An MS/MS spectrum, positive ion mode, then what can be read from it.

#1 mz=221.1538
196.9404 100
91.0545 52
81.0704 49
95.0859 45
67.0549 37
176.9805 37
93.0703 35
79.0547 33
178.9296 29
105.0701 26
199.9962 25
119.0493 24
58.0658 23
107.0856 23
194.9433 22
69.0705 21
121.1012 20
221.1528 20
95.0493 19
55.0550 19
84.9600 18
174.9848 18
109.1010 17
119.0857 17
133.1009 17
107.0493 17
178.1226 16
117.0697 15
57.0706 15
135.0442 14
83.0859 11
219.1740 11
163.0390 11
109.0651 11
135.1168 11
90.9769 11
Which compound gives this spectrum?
Best ion formula, uncertain: C14H21O2+. A better scan would help confirm this. (p = 0.80). tR 0.3 min.
Assigned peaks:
55.0550: C4H7+
57.0706: C4H9+
67.0549: C5H7+
69.0705: C5H9+
79.0547: C6H7+
81.0704: C6H9+
83.0859: C6H11+
91.0545: C7H7+
93.0703: C7H9+
95.0493: C6H7O+
95.0859: C7H11+
105.0701: C8H9+
107.0493: C7H7O+
107.0856: C8H11+
109.0651: C7H9O+
109.1010: C8H13+
117.0697: C9H9+
119.0493: C8H7O+
119.0857: C9H11+
121.1012: C9H13+
133.1009: C10H13+ (loss of C4H8O2)
135.0442: C8H7O2+ (loss of C6H14)
135.1168: C10H15+ (loss of C4H6O2)
221.1528: C14H21O2+ (precursor)

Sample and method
Sample origin: Mus musculus
Acquired on: Q Exactive
Material: heart slices
Extract: dichloromethane-methanol (3:1)
Method: C8 column, positive mode, Q Exactive
Project: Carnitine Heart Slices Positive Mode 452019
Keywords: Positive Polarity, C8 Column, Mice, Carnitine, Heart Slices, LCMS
